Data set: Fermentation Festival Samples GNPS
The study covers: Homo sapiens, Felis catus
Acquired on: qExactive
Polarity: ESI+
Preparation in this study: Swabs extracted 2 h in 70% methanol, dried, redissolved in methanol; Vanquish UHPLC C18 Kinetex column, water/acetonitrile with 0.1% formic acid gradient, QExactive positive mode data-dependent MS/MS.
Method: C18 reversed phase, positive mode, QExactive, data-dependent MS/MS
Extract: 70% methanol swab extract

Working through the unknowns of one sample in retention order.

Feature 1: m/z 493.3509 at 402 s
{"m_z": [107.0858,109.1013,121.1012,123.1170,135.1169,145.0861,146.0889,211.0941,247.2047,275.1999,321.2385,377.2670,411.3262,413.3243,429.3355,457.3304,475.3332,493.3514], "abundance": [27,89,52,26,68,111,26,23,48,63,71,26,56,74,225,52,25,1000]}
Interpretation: By mass alone: 145.0861 C7H13O3+, 135.1169 C10H15+, 123.1170 C9H15+, 109.1013 C8H13+, 107.0858 C8H11+. Formula: undetermined. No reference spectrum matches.

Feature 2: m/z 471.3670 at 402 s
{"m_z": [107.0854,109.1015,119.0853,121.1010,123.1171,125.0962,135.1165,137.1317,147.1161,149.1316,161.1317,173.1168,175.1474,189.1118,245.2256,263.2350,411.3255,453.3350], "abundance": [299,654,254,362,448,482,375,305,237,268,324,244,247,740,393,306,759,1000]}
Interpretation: By mass alone: 173.1168 C9H17O3+, 135.1165 C10H15+, 125.0962 C8H13O+, 123.1171 C9H15+, 119.0853 C9H11+, 109.1015 C8H13+, 107.0854 C8H11+. Formula: undetermined. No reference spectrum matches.

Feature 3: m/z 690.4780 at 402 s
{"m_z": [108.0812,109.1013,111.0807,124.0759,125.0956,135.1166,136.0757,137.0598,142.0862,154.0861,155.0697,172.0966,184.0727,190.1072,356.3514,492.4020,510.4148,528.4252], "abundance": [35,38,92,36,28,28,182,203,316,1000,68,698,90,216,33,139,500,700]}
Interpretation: By mass alone: 172.0966 C8H14NO3+, 155.0697 C8H11O3+, 154.0861 C8H12NO2+, 142.0862 C7H12NO2+, 137.0598 C8H9O2+, 136.0757 C8H10NO+, 111.0807 C7H11O+. Often a marker: 136.0757 (tyrosine immonium); isomers are possible. Formula: undetermined. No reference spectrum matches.

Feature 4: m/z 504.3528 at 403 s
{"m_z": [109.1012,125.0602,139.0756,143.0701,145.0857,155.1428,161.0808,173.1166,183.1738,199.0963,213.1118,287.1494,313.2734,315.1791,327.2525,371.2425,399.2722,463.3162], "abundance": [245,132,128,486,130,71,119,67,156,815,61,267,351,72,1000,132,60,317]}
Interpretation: By mass alone: 161.0808 C7H13O4+, 155.1428 C10H19O+, 145.0857 C7H13O3+, 143.0701 C7H11O3+, 139.0756 C8H11O2+, 125.0602 C7H9O2+, 109.1012 C8H13+. Formula: undetermined. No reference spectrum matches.

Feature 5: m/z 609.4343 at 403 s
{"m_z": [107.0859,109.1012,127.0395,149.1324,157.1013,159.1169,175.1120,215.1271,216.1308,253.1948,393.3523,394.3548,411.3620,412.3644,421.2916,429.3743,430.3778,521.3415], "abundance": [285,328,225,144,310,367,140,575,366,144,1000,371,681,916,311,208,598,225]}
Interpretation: By mass alone: 159.1169 C12H15+, 157.1013 C12H13+, 149.1324 C11H17+, 109.1012 C8H13+, 107.0859 C8H11+. Formula: undetermined. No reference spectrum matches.

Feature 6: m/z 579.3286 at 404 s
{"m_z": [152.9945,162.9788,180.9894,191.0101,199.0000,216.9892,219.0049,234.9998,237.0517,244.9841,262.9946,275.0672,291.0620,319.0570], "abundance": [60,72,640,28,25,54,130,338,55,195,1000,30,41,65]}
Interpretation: Formula: undetermined. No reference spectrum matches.

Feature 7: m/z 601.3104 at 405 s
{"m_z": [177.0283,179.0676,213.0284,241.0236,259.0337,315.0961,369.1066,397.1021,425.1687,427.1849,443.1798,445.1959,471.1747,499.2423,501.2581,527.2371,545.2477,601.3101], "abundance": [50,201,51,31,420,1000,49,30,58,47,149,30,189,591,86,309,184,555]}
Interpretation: Formula: undetermined. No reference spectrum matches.

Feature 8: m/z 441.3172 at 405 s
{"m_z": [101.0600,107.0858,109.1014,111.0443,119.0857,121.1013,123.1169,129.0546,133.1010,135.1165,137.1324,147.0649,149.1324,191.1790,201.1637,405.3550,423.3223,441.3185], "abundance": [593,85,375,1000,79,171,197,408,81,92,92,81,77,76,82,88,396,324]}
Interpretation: By mass alone: 149.1324 C11H17+, 147.0649 C6H11O4+, 137.1324 C10H17+, 135.1165 C10H15+, 133.1010 C10H13+, 129.0546 C6H9O3+, 123.1169 C9H15+, 119.0857 C9H11+, 111.0443 C6H7O2+, 109.1014 C8H13+, 107.0858 C8H11+, 101.0600 C5H9O2+. Formula: undetermined. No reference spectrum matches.
